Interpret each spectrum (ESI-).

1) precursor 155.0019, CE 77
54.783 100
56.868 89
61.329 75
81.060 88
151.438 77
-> Best ion formula, uncertain: C3H7O5S-. A better scan would help confirm this. Some main peaks are unassigned, so the spectrum may be mixed. Retention time: 717 s.

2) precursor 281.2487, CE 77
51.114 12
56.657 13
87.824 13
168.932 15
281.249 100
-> Composition C18H33O2-; not identified further. A better scan would help confirm this. Retention time: 712 s.

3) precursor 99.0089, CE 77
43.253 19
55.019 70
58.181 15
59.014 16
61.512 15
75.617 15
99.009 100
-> Likely formula C4H4O3 ([M-H]-, ion C4H3O3-). Retention time: 713 s.
Fragment ions: m/z 99.009 precursor | m/z 55.019 C3H3O-
Chance of each structure for C4H4O3 [M-H]-: Succinic anhydride, O=C1CCC(=O)O1 0.31 | 2-hydroxybuta-2,3-dienoic acid, C=C=C(O)C(=O)O 0.06 | 4-oxobut-3-enoic acid, O=C=CCC(=O)O 0.04 | 3-methyloxirene-2-carboxylic acid, CC1=C(C(=O)O)O1 0.04 | none of these 0.55

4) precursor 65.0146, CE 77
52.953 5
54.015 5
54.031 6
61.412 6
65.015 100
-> Composition C3HN2-; not identified further. Retention time: 711 s.

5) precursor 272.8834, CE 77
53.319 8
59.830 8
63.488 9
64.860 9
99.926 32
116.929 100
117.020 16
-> Reads as inorganic or metal-containing ion. A better scan would help confirm this. Retention time: 716 s.

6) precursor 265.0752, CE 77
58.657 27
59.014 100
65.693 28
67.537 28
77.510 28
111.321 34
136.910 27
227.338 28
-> Composition C10H17O6S-; not identified further. A better scan would help confirm this. Some main peaks are unassigned, so the spectrum may be mixed. Retention time: 714 s.

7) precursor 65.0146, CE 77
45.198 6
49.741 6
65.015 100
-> Best ion formula, uncertain: C3HN2-. A better scan would help confirm this. Retention time: 715 s.

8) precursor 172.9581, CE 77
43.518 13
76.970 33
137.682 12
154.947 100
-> Composition C2H5O5S2-; not identified further. A better scan would help confirm this. Retention time: 717 s.
Fragment ions: m/z 154.947 C2H3O4S2- | m/z 76.970 CHO2S-

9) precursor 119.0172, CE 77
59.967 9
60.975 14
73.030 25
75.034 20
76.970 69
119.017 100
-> Losses from the precursor: C3H6 to 76.970. Tentative formulas, best first: C4H7O2S- 0.69. The first would be C4H8O2S as [M-H]-. Under C4H7O2S-: peaks explained: 76.970 CHO2S-, 73.030 C3H5O2-, 60.975 CHOS-. The spectrum may be mixed. Retention time: 713 s.

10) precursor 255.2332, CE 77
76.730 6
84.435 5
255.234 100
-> Composition C16H31O2-; not identified further. A better scan would help confirm this. Retention time: 714 s.

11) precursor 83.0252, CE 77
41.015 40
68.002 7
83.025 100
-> Likely formula C3H4N2O ([M-H]-, ion C3H3N2O-). Retention time: 711 s.
Fragment ions: m/z 83.025 precursor | m/z 68.002 C2N2O-•
Chance of each structure for C3H4N2O [M-H]-: N-cyanoacetamide, CC(=O)NC#N 0.39 | none of these 0.61

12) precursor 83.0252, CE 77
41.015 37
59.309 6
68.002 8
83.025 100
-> Likely formula C3H4N2O ([M-H]-, ion C3H3N2O-). Retention time: 715 s.
Fragment ions: m/z 83.025 precursor | m/z 68.002 C2N2O-•
Chance of each structure for C3H4N2O [M-H]-: N-cyanoacetamide, CC(=O)NC#N 0.39 | none of these 0.61

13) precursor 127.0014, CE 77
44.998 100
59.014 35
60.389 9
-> Likely salt cluster ion: C3H4O4Na-. Retention time: 716 s.

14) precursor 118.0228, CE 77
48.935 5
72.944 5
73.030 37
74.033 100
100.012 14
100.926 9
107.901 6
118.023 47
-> Composition C4H5O4-; not identified further. The selected precursor is its M+1 isotope peak. Retention time: 712 s.

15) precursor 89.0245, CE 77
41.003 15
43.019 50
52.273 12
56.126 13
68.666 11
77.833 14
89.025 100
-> Composition C3H5O3-; not identified further. Retention time: 714 s.
Fragment ions: m/z 89.025 precursor | m/z 43.019 C2H3O- | m/z 41.003 C2HO-

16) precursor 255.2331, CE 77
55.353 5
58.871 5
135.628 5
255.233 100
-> Best ion formula, uncertain: C16H31O2-. A better scan would help confirm this. Retention time: 717 s.

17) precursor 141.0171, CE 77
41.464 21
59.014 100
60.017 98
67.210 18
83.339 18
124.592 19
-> Best ion formula, uncertain: C4H6NaO4-. This ion alone may not settle the call. Some main peaks are unassigned, so the spectrum may be mixed. Retention time: 716 s.

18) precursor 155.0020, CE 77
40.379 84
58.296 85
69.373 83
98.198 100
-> Best ion formula, uncertain: C3H7O5S-. A better scan would help confirm this. Some main peaks are unassigned, so the spectrum may be mixed. Retention time: 713 s.

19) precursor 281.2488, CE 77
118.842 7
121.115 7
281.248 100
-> Composition C18H33O2-; not identified further. A better scan would help confirm this. Retention time: 715 s.

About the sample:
Organism or sample type: Escherichia coli
Acquired on: Thermo Orbitrap Exploris 240
Material: bacterial cell pellet
Strain: clinical isolate
Time: 4 h
Dose: 4x MIC
Project: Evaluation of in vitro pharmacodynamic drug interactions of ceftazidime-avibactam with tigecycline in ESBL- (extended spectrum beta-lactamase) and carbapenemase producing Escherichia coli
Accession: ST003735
